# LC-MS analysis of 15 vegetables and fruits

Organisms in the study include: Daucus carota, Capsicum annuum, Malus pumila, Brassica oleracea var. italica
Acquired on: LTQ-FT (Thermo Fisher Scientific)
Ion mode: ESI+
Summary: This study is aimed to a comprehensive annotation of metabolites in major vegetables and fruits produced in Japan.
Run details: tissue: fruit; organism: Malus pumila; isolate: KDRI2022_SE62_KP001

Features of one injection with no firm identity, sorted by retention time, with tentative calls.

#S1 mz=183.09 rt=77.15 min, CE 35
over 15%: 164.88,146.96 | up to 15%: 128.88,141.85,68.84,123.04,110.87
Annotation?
Tentative composition C6H15O6+. The call may need more than this one scan.

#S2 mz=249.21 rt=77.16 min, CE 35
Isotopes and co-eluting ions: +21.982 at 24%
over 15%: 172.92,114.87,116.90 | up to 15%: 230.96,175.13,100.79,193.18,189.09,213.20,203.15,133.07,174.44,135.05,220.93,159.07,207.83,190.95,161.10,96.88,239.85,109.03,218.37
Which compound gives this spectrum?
Tentative composition C13H29O4+. The call may need more than this one scan.

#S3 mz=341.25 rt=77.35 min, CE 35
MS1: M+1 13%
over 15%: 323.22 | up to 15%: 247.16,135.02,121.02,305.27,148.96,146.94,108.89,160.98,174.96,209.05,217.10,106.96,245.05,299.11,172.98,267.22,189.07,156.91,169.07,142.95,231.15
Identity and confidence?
Tentative composition C23H33O2+. The call may need more than this one scan.

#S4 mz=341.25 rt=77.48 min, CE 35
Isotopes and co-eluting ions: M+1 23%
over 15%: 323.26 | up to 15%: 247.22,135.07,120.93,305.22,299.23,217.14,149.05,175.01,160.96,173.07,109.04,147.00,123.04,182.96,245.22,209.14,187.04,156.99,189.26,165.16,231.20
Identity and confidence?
Tentative composition C23H33O2+. The call may need more than this one scan.

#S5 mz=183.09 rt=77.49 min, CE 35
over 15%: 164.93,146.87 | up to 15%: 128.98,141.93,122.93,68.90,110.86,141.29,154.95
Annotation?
Tentative composition C6H15O6+. The call may need more than this one scan.

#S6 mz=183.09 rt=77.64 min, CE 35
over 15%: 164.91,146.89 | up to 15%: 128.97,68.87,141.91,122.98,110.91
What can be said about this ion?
Tentative composition C6H15O6+. The call may need more than this one scan.

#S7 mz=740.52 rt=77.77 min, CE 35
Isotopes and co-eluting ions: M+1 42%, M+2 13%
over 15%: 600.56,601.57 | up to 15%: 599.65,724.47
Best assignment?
Tentative composition C41H75NO8P+. The call may need more than this one scan.

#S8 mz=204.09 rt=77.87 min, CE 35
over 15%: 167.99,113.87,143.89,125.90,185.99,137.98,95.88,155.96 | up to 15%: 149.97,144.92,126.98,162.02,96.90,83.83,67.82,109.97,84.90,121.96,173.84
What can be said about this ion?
Tentative composition C8H14NO5+. The call may need more than this one scan.

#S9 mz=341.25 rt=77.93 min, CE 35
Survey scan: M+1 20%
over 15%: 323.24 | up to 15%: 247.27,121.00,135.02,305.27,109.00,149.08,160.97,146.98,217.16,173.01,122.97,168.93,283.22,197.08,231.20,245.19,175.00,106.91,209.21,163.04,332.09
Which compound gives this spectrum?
Tentative composition C23H33O2+. The call may need more than this one scan.

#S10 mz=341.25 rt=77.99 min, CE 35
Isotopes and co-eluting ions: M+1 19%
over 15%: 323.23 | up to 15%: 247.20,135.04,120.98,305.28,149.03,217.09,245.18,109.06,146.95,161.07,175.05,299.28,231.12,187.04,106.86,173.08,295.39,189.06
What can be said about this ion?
Tentative composition C23H33O2+. The call may need more than this one scan.

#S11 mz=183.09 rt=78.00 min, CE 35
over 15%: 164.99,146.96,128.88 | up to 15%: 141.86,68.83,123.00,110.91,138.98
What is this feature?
Tentative composition C6H15O6+. The call may need more than this one scan.

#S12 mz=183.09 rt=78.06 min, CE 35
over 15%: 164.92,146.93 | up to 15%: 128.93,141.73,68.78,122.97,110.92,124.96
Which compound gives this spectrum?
Tentative composition C6H15O6+. The call may need more than this one scan.

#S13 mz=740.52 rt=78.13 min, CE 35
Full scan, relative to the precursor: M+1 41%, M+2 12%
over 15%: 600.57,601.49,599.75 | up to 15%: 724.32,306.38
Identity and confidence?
Tentative composition C41H75NO8P+. The call may need more than this one scan.

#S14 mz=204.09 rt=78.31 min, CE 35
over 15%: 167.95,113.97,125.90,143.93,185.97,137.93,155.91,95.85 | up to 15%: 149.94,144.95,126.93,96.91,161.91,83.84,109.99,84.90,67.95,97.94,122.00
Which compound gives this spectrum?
Tentative composition C8H14NO5+. The call may need more than this one scan.

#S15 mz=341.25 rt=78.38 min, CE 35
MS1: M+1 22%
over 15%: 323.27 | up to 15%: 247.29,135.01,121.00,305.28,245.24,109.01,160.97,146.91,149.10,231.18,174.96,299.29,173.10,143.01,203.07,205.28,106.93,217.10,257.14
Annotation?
Tentative composition C23H33O2+. The call may need more than this one scan.

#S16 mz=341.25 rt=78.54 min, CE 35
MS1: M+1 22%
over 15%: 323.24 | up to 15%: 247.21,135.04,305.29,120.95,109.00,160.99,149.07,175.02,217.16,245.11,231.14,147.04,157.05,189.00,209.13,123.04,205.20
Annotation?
Tentative composition C23H33O2+. The call may need more than this one scan.

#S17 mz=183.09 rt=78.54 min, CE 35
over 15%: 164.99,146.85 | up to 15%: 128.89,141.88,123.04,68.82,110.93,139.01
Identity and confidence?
Tentative composition C6H15O6+. The call may need more than this one scan.

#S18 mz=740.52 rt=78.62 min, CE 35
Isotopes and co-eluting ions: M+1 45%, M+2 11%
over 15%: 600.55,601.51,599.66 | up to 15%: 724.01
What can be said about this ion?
Tentative composition C41H75NO8P+. The call may need more than this one scan.

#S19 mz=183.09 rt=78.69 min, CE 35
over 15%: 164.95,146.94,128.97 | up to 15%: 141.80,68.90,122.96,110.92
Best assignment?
Tentative composition C6H15O6+. The call may need more than this one scan.

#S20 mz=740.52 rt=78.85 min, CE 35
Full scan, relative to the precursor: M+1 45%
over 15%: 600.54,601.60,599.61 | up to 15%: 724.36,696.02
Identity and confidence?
Tentative composition C41H75NO8P+. The call may need more than this one scan.

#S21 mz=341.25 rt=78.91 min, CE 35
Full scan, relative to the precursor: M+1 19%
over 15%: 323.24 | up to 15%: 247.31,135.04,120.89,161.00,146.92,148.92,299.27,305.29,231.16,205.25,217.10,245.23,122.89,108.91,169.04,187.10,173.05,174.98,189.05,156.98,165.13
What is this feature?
Tentative composition C23H33O2+. The call may need more than this one scan.

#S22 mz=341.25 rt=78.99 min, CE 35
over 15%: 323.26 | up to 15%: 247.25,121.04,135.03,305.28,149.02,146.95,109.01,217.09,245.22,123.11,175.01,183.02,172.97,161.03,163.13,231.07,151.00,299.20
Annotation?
Tentative composition C23H33O2+. The call may need more than this one scan.
